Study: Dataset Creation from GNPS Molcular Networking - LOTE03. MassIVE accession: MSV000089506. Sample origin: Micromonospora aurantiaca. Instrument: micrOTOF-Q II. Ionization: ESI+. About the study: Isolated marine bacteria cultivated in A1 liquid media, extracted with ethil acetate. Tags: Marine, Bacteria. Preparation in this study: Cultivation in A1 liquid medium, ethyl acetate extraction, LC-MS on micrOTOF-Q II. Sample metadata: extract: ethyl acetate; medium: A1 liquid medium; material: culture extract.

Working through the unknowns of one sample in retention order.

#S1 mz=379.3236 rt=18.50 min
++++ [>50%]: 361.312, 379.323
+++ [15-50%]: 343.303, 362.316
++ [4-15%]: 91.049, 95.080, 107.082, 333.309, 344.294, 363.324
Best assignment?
Tentative composition C24H43O3+. Another ion of the same compound would help confirm this. Confidence 0.79.
Peak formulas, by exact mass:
  343.303 C24H39O+
  361.312 C24H41O2+
  379.323 precursor

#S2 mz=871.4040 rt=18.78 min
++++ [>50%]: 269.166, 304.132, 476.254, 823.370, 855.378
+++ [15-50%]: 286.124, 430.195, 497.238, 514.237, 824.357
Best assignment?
Unknown.

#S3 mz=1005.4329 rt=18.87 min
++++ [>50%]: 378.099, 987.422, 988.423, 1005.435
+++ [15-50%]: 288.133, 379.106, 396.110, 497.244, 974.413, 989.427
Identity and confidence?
Precursor loses H2O to 987.422.

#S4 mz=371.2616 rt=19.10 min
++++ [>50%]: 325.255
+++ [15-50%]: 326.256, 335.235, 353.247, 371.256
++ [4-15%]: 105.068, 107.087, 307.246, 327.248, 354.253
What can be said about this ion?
Tentative composition C24H35O3+. Possibly formed in the source. Confidence 0.82.
Peak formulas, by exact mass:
  105.068 C8H9+
  107.087 C8H11+
  325.255 C23H33O+
  335.235 C24H31O+
  353.247 C24H33O2+
  371.256 precursor

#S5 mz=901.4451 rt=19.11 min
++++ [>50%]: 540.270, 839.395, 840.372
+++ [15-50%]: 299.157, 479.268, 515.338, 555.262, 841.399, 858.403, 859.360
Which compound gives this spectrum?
No annotation.

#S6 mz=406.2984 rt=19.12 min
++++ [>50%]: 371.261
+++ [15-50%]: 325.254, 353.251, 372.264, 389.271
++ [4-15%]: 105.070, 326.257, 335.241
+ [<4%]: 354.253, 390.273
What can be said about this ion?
Tentatively 3,12-Diketocholanic acid, CC(CCC(=O)O)C1CCC2C3CCC4CC(=O)CCC4(C)C3CC(=O)C12C (C24H36O4, [M+NH4]+). Class: Steroids and steroid derivatives. Confidence 0.61.
Ranked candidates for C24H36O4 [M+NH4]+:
  3,12-Diketocholanic acid, CC(CCC(=O)O)C1CCC2C3CCC4CC(=O)CCC4(C)C3CC(=O)C12C: 0.61
  3,7-Diketocholanic acid, CC(CCC(=O)O)C1CCC2C3C(=O)CC4CC(=O)CCC4(C)C3CCC12C: 0.07
  7,12-Dioxo-5beta-cholan-24-oic acid, CC(CCC(=O)O)C1CCC2C3C(=O)CC4CCCCC4(C)C3CC(=O)C12C: 0.03
  none of these: 0.29
Peak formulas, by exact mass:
  105.070 C8H9+
  325.254 C23H33O+
  335.241 C24H31O+
  353.251 C24H33O2+
  371.261 C24H35O3+
  389.271 C24H37O4+

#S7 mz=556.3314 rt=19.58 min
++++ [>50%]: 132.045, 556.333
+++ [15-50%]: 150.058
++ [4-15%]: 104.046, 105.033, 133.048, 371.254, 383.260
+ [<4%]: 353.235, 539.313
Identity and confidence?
Tentative composition C27H51NNaO7S+. Another ion of the same compound would help confirm this. Confidence 0.80.
Peak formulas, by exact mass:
  104.046 C5H7NNa+
  105.033 C7H5O+
  132.045 C8H6NO+
  150.058 C5H12NO2S+
  556.333 precursor

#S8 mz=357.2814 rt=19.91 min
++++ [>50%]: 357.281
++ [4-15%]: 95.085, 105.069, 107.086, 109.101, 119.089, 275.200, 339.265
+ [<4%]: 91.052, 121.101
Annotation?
Tentative composition C24H37O2+. Confidence 0.59.
Peak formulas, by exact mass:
  95.085 C7H11+
  105.069 C8H9+
  107.086 C8H11+
  109.101 C8H13+
  121.101 C9H13+
  275.200 C18H27O2+
  339.265 C24H35O+
  357.281 precursor

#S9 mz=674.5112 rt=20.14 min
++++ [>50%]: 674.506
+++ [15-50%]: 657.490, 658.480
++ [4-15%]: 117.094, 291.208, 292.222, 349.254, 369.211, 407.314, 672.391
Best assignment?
No confident match or formula.

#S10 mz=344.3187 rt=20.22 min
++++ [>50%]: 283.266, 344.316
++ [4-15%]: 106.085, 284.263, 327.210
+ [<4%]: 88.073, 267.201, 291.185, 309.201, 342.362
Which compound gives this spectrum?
Formula candidates: C20H42NO3+ 0.20. Low-mass fragments fit 106.085 C4H12NO2+.

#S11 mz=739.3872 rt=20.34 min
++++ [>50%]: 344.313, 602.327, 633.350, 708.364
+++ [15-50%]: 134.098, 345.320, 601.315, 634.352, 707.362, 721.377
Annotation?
Precursor loses H2O to 721.377, CH4O to 707.362.

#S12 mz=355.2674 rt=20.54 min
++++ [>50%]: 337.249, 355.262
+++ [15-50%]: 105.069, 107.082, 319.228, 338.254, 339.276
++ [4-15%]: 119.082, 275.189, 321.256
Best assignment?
Composition C24H35O2+; not identified further. Possibly formed in the source.

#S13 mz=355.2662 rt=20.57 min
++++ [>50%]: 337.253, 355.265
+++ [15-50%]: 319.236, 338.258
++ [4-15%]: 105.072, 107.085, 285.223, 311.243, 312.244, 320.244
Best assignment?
Tentative composition C24H35O2+. Possibly formed in the source. Confidence 0.71.
Peak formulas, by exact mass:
  105.072 C8H9+
  107.085 C8H11+
  285.223 C20H29O+
  337.253 C24H33O+
  355.265 precursor

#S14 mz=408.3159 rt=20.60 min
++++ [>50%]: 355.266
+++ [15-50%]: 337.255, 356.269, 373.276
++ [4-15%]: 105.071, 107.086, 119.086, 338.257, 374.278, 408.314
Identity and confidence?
Likely formula C24H38O4 ([M+NH4]+, ion C24H42NO4+). Class: Steroids and steroid derivatives. Confidence 0.99.
Ranked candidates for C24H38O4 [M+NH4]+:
  3a,7k-chenodeoxy-cholic-acid, CC(CCC(=O)O)C1CCC2C3C(=O)CC4CC(O)CCC4(C)C3CCC12C: 0.30
  12alpha-hydroxy-3-oxo-5beta-cholan-24-oate, CC(CCC(=O)O)C1CCC2C3CCC4CC(=O)CCC4(C)C3CC(O)C12C: 0.17
  CC(CCC(=O)O)C1CCC2C3CC(=O)C4CC(O)CCC4(C)C3CCC12C: 0.05
  none of these: 0.48
Peak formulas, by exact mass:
  105.071 C8H9+
  107.086 C8H11+
  119.086 C9H11+
  337.255 C24H33O+
  355.266 C24H35O2+
  373.276 C24H37O3+
  408.314 precursor

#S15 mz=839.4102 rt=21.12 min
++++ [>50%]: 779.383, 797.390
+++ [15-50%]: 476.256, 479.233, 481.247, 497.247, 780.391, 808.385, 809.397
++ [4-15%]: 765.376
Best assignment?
Tentative composition C42H56N8NaO9+. Confidence 0.57.
Peak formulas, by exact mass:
  779.383 C40H52N8NaO7+
  809.397 C41H54N8NaO8+

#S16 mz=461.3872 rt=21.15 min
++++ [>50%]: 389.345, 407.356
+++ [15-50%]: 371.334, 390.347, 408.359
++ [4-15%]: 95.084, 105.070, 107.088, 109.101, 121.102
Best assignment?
Likely formula C26H52O6 ([M+H]+, ion C26H53O6+). Class: Fatty Acyls. Confidence 0.87.
Peak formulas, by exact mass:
  95.084 C7H11+
  105.070 C8H9+
  109.101 C8H13+
  121.102 C9H13+
  371.334 C26H43O+
  389.345 C26H45O2+
  407.356 C26H47O3+

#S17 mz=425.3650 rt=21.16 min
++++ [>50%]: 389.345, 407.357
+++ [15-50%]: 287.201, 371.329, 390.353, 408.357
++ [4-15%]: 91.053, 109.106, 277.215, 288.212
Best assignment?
Tentative composition C26H49O4+. Confidence 0.59.
Peak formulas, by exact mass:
  91.053 C7H7+
  371.329 C26H43O+
  389.345 C26H45O2+

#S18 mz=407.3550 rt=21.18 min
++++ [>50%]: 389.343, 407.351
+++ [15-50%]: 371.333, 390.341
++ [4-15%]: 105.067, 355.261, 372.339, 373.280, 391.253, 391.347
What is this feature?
Tentative composition C26H47O3+. Confidence 0.58.
Peak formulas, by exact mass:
  371.333 C26H43O+
  389.343 C26H45O2+
  407.351 precursor

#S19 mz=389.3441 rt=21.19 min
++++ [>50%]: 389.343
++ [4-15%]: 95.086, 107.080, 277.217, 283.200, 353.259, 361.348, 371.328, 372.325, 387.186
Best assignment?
Tentative composition C26H45O2+.

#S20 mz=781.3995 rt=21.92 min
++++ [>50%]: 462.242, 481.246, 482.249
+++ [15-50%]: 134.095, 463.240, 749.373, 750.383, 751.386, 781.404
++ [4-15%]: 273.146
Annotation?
Precursor loses CH2O to 751.386, CH4O to 749.373.

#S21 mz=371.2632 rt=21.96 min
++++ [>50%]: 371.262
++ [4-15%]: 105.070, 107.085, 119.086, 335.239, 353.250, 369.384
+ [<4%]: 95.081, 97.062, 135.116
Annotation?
Tentative composition C24H35O3+. This scan alone may not settle the call. Confidence 0.87.
Peak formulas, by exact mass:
  105.070 C8H9+
  107.085 C8H11+
  119.086 C9H11+
  135.116 C10H15+
  335.239 C24H31O+
  353.250 C24H33O2+
  371.262 precursor

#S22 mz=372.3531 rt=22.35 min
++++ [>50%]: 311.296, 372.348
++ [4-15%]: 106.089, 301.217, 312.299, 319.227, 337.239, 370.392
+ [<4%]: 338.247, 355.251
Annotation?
Formula candidates: C22H46NO3+ 0.14.

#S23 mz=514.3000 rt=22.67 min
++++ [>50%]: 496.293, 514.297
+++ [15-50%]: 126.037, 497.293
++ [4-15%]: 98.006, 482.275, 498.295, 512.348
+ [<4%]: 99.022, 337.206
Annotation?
Formula candidates: C30H44NO4S+ 0.14.

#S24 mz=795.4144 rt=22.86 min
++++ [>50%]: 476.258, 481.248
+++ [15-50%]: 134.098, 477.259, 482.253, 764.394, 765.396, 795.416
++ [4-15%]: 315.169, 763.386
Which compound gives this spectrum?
Precursor loses CH2O to 765.396, CH4O to 763.386.

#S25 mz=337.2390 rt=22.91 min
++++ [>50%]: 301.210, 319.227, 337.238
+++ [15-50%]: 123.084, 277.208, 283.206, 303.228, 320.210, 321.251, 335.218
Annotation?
Composition C20H33O4+; not identified further.

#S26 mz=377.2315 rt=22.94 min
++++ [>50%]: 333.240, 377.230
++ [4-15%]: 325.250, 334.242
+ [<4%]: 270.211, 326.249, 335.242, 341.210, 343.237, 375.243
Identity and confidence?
Likely formula C20H34O5 ([M+Na]+, ion C20H34NaO5+). Confidence 0.78.
Peak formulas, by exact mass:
  333.240 C19H34NaO3+
  377.230 precursor

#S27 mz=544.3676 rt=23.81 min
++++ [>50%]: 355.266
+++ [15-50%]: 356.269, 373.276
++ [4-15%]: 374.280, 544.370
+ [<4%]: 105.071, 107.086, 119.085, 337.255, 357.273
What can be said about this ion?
Likely formula C32H46O6 ([M+NH4]+, ion C32H50NO6+). Class: Steroids and steroid derivatives. Confidence 0.76.
Peak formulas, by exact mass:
  355.266 C24H35O2+
  373.276 C24H37O3+
  544.370 precursor

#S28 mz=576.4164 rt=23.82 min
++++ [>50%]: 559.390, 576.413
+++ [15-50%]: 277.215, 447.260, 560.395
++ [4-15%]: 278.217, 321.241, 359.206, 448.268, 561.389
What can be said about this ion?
Tentatively Anapoe-X-114, CC(C)(C)CC(C)(C)c1ccc(OCCOCCOCCOCCOCCOCCOCCOCCO)cc1 (C30H54O9, [M+NH4]+). Class: Benzene and substituted derivatives. Confidence 0.62.
Ranked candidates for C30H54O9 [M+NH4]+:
  Anapoe-X-114, CC(C)(C)CC(C)(C)c1ccc(OCCOCCOCCOCCOCCOCCOCCOCCO)cc1: 0.62
  none of these: 0.38
Peak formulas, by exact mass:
  277.215 C18H29O2+
  359.206 C18H31O7+
  447.260 C22H39O9+
  559.390 C30H55O9+
  576.413 precursor

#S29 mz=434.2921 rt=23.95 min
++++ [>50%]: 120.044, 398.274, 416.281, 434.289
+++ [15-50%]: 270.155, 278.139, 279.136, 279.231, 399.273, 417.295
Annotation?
Tentative composition C25H40NO5+. Confidence 0.83.
Ranked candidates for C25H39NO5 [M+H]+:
  aspochalasin K, COC1C(O)CCC(C)=CC2C=C(C)C(C)C3C(CC(C)C)NC(=O)C23C(=O)CC1O: 0.19
  19-hydroxyl-19,20-dihydrophomacin C, CC1=CC2C=C(C)C(C)C3C(CC(C)C)NC(=O)C23C(=O)CC(O)C(O)CC(CO)C1: 0.09
  none of these: 0.72
Peak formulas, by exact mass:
  120.044 C7H6NO+
  278.139 C15H20NO4+
  279.231 C18H31O2+
  398.274 C25H36NO3+
  416.281 C25H38NO4+
  434.289 precursor

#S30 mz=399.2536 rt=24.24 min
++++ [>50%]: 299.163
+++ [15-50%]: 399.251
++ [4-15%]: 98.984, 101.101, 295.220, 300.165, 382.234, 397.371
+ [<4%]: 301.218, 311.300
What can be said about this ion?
Tentatively Tri(butoxyethyl)phosphate, CCCCOCCOP(=O)(OCCOCCCC)OCCOCCCC or a related isomer (C18H39O7P, [M+H]+). Class: Organic phosphoric acids and derivatives. Confidence 0.58.
Ranked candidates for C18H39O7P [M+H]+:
  Tri(butoxyethyl)phosphate, CCCCOC(C)OP(=O)(OC(C)OCCCC)OC(C)OCCCC: 0.49
  none of these: 0.51
Peak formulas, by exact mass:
  98.984 H4O4P+
  299.163 C12H28O6P+
  399.251 precursor

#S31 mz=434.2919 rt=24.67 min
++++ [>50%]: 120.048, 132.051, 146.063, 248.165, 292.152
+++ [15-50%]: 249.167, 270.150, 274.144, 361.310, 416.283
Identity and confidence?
Tentative composition C25H40NO5+.

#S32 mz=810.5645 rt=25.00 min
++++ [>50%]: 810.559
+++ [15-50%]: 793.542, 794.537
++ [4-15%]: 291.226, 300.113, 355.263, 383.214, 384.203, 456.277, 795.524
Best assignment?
Tentative composition C41H80NO14+. This scan alone may not settle the call. Confidence 0.61.
Peak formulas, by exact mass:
  355.263 C24H35O2+
  384.203 C19H30NO7+
  456.277 C20H42NO10+
  810.559 precursor

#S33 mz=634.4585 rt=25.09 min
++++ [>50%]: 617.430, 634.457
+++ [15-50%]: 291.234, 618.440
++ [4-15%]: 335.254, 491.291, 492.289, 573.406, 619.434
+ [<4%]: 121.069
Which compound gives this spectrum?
[M+NH4]+ of C33H60O10; probably Nonoxynol-9, CCCCCCCCCc1ccc(OCCOCCOCCOCCOCCOCCOCCOCCOCCO)cc1 or a near isomer. Confidence 0.82.
Ranked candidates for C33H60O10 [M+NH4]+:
  Nonoxynol-9, CCCCCCCCCc1ccc(OCCOCCOCCOCCOCCOCCOCCOCCOCCO)cc1: 0.46
  CCC(C)CCC(CC)c1ccc(OCCOCCOCCOCCOCCOCCOCCOCCOCCO)cc1: 0.08
  CCC(C)CC(C)(CC)c1ccc(OCCOCCOCCOCCOCCOCCOCCOCCOCCO)cc1: 0.07
  CCCCCCC(C)(C)c1ccc(OCCOCCOCCOCCOCCOCCOCCOCCOCCO)cc1: 0.03
  none of these: 0.36
Peak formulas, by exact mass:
  291.234 C19H31O2+
  491.291 C24H43O10+
  573.406 C31H57O9+
  617.430 C33H61O10+

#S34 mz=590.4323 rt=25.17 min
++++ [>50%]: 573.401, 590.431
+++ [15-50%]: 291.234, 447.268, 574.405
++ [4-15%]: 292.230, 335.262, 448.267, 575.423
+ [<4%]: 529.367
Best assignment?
Tentative composition C31H60NO9+. Confidence 0.57.
Ranked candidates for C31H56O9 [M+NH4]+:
  CCCCCCCCCc1ccc(OCCOCCOCCOCCOCCOCCOCCOCCO)cc1: 0.13
  CCCCCCC(C)(C)c1ccc(OCCOCCOCCOCCOCCOCCOCCOCCO)cc1: 0.07
  none of these: 0.80
Peak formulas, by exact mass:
  291.234 C19H31O2+
  292.230 C18H30NO2+
  573.401 C31H57O9+
  590.431 precursor
